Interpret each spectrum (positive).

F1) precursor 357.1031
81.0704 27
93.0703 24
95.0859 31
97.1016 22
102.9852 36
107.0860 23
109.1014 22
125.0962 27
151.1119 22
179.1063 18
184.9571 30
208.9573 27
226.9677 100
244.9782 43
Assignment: By mass alone: 109.1014 C8H13+, 107.0860 C8H11+, 95.0859 C7H11+, 93.0703 C7H9+, 81.0704 C6H9+. Candidate ion formulas, none certain: C16H22ClN2O3S+ (score 0.23, explains 91%). RT 4.7 min.

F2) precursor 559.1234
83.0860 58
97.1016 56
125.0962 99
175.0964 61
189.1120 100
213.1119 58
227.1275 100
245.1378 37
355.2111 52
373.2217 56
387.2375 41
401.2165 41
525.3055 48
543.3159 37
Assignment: Tentative composition C30H23O11+. RT 4.6 min.

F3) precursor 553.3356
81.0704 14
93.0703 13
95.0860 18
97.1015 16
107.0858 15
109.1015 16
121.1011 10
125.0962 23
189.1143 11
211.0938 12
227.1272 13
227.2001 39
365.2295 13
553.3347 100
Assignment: Tentative composition C28H50NaO9+. RT 5.4 min.

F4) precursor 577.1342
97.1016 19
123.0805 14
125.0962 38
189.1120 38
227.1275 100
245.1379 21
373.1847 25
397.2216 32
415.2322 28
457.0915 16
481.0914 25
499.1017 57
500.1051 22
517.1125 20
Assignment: Tentative composition C30H25O12+. RT 4.5 min.

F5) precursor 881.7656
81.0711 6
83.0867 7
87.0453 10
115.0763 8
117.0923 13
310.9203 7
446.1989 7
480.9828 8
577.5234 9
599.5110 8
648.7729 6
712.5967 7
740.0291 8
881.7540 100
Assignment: Tentative composition C53H102NO8+. What was isolated is the M+1 isotope of that ion. RT 6.5 min.

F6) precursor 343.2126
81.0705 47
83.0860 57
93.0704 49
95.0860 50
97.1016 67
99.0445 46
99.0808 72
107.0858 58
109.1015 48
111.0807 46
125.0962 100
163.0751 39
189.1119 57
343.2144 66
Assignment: Candidate ion formulas, none certain: C19H27N4O2+ (score 0.60, explains 91%). The first would be C19H26N4O2 as [M+H]+. Assuming C19H27N4O2+: fragments: 107.0858 C8H11+, 99.0808 C6H11O+, 97.1016 C7H13+, 83.0860 C6H11+. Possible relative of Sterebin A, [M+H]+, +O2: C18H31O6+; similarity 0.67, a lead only. RT 4.6 min.

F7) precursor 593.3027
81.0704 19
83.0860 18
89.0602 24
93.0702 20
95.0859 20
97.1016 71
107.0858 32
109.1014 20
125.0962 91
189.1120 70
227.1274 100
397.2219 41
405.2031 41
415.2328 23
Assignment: By mass alone: 109.1014 C8H13+, 107.0858 C8H11+, 97.1016 C7H13+, 93.0702 C7H9+, 89.0602 C4H9O2+. Possible markers: 89.0602 (polyethylene glycol unit). Candidate ion formulas, none certain: C25H45N4O12+ (score 0.32, explains 94%). RT 5.3 min.

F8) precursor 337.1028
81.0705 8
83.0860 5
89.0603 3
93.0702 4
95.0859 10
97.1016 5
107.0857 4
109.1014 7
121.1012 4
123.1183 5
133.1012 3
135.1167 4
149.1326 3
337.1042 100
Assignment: Tentative composition C18H18NaO5+. A better scan would help confirm this. Confidence 0.63. RT 5.6 min.

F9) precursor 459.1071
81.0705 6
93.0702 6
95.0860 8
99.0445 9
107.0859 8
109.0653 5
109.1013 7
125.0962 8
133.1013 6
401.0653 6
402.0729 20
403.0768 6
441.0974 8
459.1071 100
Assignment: Neutral losses: H2O to 441.0974. Assigned ions: 441.0974 C26H17O7+, 401.0653 C23H13O7+, 109.0653 C7H9O+, 99.0445 C5H7O2+, 93.0702 C7H9+, 81.0705 C6H9+. Tentative composition C26H19O8+. RT 4.7 min.

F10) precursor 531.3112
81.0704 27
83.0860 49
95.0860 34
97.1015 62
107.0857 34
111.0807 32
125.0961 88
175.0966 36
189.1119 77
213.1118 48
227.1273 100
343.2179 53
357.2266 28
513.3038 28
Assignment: By mass alone: 111.0807 C7H11O+, 107.0857 C8H11+, 97.1015 C7H13+, 95.0860 C7H11+, 83.0860 C6H11+. RT 5.2 min.

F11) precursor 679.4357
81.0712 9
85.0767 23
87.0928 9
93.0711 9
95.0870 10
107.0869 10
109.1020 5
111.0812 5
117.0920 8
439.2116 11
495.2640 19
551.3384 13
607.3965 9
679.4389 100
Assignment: Tentative composition C36H64NaO10+. This ion alone may not settle the call. RT 5.9 min.

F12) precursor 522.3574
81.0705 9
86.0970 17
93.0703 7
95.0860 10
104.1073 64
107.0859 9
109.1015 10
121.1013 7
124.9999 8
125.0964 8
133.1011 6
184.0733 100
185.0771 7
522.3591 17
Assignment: Tentative composition C26H53NO7P+. A better scan would help confirm this. Confidence 0.52. RT 5.3 min.

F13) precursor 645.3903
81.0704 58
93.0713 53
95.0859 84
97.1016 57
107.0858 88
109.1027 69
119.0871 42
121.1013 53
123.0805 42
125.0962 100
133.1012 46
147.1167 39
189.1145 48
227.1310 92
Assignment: By mass alone: 133.1012 C10H13+, 107.0858 C8H11+, 97.1016 C7H13+, 95.0859 C7H11+, 81.0704 C6H9+. RT 5.2 min.

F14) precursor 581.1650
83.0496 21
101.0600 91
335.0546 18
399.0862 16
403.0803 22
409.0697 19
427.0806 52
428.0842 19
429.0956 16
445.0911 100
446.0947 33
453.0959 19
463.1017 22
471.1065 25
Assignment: Main product ions: 471.1065 C27H19O8+, 445.0911 C25H17O8+, 403.0803 C23H15O7+, 101.0600 C5H9O2+. C30H29O12+; most likely C30H28O12 as [M+H]+. No structure assigned. Confidence 0.90. RT 4.8 min.

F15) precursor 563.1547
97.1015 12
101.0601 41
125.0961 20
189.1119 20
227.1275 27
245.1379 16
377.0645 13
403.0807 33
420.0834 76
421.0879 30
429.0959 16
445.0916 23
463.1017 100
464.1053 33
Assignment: Fragment formulas: 463.1017 C25H19O9+, 403.0807 C23H15O7+, 101.0601 C5H9O2+. Tentative composition C30H27O11+. Confidence 0.51. RT 4.5 min.

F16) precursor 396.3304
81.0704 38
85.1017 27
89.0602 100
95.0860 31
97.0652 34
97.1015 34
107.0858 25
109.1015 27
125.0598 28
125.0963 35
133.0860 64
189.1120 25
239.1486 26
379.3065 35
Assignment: Tentative composition C20H46NO6+. A better scan would help confirm this. Confidence 0.78. RT 5.3 min.
Possible structures for C20H42O6 [M+NH4]+ (probability): 2-[2-[2-[2-(2-decoxyethoxy)ethoxy]ethoxy]ethoxy]ethanol, CCCCCCCCCCOCCOCCOCCOCCOCCO: 21% | other: 79%

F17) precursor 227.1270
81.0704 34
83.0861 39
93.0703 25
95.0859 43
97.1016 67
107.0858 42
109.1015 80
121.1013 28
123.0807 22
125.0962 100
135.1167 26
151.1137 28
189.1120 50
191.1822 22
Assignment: Neutral losses: C5H8O4 to 95.0859, C6H10O4 to 81.0704. By mass alone: 109.1015 C8H13+, 107.0858 C8H11+, 97.1016 C7H13+, 95.0859 C7H11+, 83.0861 C6H11+. Candidate ion formulas, none certain: C12H19O4+ (score 0.36, explains 84%). RT 4.9 min.

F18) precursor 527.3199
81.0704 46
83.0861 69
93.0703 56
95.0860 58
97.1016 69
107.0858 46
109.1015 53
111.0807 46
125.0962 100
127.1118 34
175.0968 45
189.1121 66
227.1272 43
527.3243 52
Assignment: By mass alone: 109.1015 C8H13+, 97.1016 C7H13+, 95.0860 C7H11+, 93.0703 C7H9+, 83.0861 C6H11+. Candidate ion formulas, none certain: C28H47O9+ (score 0.33, explains 95%). RT 5.3 min.

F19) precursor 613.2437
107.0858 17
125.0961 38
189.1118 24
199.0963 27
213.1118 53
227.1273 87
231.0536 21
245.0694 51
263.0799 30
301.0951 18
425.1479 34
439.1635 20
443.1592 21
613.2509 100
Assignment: By mass alone: 107.0858 C8H11+. RT 4.6 min.

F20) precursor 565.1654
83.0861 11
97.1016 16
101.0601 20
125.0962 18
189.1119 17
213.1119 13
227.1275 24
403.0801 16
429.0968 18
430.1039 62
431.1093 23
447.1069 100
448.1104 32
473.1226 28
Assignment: By mass alone: 101.0601 C5H9O2+, 97.1016 C7H13+, 83.0861 C6H11+. RT 5.2 min.

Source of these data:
Listed for the study as a whole: Homo sapiens, environmental samples
MS platform: Orbitrap (Q-Exactive)
Preparation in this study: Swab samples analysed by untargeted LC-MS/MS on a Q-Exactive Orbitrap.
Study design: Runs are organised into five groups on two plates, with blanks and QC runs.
Material: swab
Repository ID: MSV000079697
